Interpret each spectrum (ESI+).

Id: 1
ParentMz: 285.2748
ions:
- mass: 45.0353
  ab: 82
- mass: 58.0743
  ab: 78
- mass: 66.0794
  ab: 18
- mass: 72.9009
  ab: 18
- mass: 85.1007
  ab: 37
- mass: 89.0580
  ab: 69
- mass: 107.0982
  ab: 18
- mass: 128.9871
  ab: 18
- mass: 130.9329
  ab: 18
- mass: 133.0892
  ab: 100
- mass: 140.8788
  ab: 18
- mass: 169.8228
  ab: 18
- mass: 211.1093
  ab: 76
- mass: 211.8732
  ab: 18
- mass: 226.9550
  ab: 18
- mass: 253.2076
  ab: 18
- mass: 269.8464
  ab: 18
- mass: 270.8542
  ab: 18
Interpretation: By mass alone: 89.0580 C4H9O2+, 85.1007 C6H13+. No formula scored well. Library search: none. Elutes at 24.7 min. CE 20.

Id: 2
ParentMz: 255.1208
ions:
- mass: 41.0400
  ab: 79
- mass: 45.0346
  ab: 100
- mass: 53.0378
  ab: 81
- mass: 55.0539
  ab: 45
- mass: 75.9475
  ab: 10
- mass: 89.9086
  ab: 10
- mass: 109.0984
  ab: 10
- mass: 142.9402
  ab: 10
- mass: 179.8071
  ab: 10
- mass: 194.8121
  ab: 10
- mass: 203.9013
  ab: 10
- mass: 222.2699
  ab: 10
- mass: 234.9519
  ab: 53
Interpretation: By mass alone: 55.0539 C4H7+, 45.0346 C2H5O+, 41.0400 C3H5+. Ranked ion formulas (unconfirmed): C13H19O5+, score 0.56. If right, neutral C13H18O5, [M+H]+. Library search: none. Elutes at 24.7 min. CE 20.

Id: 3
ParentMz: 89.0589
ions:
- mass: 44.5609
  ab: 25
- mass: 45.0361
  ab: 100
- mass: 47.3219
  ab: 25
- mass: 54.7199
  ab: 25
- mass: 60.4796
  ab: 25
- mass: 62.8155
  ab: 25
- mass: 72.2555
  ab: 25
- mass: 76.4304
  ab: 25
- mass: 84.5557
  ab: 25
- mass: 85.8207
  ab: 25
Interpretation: The ion is C4H9O2+. May be an in-source fragment. Some main peaks are unassigned, so the spectrum may be mixed. Elutes at 24.9 min. CE 20.

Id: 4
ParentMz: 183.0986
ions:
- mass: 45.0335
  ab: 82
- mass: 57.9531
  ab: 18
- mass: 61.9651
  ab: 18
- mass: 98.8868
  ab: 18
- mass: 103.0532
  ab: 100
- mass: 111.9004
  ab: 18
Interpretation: By mass alone: 45.0335 C2H5O+. Ranked ion formulas (unconfirmed): C10H15O3+, score 0.11. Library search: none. Elutes at 25.0 min. CE 20.

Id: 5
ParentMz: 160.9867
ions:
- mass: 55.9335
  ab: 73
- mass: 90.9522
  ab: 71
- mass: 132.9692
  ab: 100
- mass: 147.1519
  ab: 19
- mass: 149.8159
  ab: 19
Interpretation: Reads as inorganic or metal-containing ion. Elutes at 25.3 min. CE 20.

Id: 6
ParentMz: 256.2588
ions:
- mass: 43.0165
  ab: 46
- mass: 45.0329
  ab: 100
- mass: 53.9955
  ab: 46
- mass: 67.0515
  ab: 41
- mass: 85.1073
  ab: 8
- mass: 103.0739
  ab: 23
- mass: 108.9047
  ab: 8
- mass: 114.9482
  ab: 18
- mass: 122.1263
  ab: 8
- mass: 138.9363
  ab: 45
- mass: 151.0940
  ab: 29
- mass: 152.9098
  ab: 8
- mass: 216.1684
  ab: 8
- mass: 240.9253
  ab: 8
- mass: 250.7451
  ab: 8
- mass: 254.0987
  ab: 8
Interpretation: By mass alone: 45.0329 C2H5O+, 43.0165 C2H3O+. Ranked ion formulas (unconfirmed): C16H34NO+, score 0.11. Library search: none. Elutes at 25.4 min. CE 20.

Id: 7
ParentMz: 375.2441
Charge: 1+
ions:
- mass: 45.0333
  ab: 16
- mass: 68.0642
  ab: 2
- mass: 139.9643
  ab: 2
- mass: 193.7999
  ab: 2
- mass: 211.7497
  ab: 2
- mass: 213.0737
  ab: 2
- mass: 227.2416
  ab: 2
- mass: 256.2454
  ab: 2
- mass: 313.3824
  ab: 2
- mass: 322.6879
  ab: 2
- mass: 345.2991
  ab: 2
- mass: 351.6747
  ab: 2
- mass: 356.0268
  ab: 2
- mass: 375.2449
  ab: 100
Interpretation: Tentative composition C21H36NaO4+. Another ion of the same compound would help confirm this. Elutes at 25.4 min. CE 20.

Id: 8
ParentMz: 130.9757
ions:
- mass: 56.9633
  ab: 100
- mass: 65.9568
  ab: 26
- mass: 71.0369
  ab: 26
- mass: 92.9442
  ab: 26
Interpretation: Reads as inorganic or metal-containing ion. Elutes at 25.6 min. CE 20.

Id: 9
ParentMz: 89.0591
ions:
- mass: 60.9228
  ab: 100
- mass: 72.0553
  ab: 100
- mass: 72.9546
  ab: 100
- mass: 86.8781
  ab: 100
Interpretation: Tentative composition C4H9O2+. Some main peaks are unassigned, so the spectrum may be mixed. Elutes at 25.7 min. CE 20.

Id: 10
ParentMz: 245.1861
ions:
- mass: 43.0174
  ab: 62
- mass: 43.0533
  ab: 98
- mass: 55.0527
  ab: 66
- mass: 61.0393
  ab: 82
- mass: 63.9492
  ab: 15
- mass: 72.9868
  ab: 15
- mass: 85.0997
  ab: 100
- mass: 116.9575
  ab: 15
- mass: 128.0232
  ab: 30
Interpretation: By mass alone: 85.0997 C6H13+, 55.0527 C4H7+, 43.0533 C3H7+. No formula scored well. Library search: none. The spectrum may be mixed. Elutes at 26.0 min. CE 20.

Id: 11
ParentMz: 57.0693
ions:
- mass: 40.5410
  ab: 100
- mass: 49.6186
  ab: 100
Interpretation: Tentative composition C4H9+. May be an in-source fragment. Some main peaks are unassigned, so the spectrum may be mixed. Elutes at 26.2 min. CE 20.

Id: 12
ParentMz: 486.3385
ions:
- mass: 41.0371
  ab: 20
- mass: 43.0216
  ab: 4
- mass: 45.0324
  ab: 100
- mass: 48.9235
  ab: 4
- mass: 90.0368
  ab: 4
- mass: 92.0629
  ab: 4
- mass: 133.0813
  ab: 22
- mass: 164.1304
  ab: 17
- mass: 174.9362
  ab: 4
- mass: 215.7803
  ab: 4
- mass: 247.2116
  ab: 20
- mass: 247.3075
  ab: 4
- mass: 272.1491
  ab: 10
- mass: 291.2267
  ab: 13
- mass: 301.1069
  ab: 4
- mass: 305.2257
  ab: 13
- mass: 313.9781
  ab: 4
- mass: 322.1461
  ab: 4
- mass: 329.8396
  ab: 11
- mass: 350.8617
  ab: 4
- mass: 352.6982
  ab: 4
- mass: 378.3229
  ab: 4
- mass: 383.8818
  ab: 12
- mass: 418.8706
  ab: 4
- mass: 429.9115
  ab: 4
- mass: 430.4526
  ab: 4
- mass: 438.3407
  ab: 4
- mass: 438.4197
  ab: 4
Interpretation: By mass alone: 45.0324 C2H5O+, 41.0371 C3H5+. No formula scored well. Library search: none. Elutes at 26.3 min. CE 20.

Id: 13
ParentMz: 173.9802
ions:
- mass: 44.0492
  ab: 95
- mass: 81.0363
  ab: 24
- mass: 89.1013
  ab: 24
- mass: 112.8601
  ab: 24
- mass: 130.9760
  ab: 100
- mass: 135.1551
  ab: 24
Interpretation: Mass differences fit HNCO to 130.9760. No formula scored well. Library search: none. Elutes at 26.3 min. CE 20.

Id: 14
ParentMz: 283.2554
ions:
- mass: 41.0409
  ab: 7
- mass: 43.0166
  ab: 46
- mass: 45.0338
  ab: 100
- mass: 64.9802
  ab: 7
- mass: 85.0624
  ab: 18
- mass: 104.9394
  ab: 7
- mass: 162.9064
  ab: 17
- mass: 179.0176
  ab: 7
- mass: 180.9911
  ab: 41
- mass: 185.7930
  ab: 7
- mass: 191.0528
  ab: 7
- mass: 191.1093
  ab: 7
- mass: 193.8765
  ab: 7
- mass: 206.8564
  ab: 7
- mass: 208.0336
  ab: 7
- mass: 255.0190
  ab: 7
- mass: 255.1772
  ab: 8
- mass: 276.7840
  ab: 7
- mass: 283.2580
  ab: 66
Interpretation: By mass alone: 45.0338 C2H5O+, 43.0166 C2H3O+. No formula scored well. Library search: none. The spectrum may be mixed. Elutes at 26.5 min. CE 20.

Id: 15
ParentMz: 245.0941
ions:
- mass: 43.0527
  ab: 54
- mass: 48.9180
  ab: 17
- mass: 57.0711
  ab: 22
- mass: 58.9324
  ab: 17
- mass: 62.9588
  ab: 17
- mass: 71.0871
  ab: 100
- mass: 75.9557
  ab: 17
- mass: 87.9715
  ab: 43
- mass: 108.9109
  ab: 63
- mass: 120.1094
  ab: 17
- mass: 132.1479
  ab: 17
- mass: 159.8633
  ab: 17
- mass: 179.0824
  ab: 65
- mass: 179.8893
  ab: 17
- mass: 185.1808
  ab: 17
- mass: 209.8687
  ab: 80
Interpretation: By mass alone: 57.0711 C4H9+, 43.0527 C3H7+. No formula scored well. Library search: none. Elutes at 26.5 min. CE 20.

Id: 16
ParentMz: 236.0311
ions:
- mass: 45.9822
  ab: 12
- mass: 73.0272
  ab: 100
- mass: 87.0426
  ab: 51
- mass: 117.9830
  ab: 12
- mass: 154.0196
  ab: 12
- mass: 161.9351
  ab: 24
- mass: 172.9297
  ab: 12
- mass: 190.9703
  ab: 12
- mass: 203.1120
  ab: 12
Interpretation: By mass alone: 87.0426 C4H7O2+, 73.0272 C3H5O2+. Ranked ion formulas (unconfirmed): C7H11NO6P+, score 0.27. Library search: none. Elutes at 26.6 min. CE 20.

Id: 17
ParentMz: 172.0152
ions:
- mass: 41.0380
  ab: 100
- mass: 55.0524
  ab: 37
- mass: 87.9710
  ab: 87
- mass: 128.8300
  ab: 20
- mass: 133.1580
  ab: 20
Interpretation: By mass alone: 55.0524 C4H7+, 41.0380 C3H5+. Ranked ion formulas (unconfirmed): C7H7ClNO2+, score 0.78. If right, neutral C7H6ClNO2, [M+H]+. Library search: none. Elutes at 26.7 min. CE 20.

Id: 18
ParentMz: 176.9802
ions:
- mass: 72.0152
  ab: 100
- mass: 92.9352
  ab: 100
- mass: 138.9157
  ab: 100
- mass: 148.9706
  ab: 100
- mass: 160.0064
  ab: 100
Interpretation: Reads as inorganic or metal-containing ion. Elutes at 26.7 min. CE 20.

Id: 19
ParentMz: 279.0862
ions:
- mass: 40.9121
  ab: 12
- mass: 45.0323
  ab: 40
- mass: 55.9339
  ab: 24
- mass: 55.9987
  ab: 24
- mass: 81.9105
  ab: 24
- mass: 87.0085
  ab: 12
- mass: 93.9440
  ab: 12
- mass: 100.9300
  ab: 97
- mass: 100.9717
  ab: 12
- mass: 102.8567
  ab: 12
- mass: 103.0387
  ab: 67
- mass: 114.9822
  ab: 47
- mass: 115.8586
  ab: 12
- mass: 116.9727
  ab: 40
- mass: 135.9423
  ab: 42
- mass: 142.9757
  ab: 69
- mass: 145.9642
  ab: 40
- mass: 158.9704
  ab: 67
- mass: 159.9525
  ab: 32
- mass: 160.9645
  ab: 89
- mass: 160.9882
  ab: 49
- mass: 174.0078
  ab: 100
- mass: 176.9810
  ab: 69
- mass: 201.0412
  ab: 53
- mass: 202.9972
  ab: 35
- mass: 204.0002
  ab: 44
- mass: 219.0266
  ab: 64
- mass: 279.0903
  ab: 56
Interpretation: Mass differences fit C6H6 to 201.0412. By mass alone: 87.0085 C3H3O3+, 45.0323 C2H5O+. No formula scored well. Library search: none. Elutes at 26.8 min. CE 20.

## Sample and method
Sample origin: Homo sapiens
Instrument: Bruker TIMS tof MS
Study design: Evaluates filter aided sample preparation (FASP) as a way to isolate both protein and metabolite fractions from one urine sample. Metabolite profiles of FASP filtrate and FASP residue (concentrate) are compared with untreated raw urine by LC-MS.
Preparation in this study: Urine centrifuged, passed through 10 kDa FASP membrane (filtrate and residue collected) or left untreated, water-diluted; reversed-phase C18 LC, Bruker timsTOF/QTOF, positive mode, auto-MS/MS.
Material: urine
Extract: untreated raw urine
Run details: chromatography: Reversed phase; Bruker Intensity Solo 1.8 C18-2 (2.1 × 100 mm 1.8 μm 90 Å); factor: Metabolite peak Area
Dataset: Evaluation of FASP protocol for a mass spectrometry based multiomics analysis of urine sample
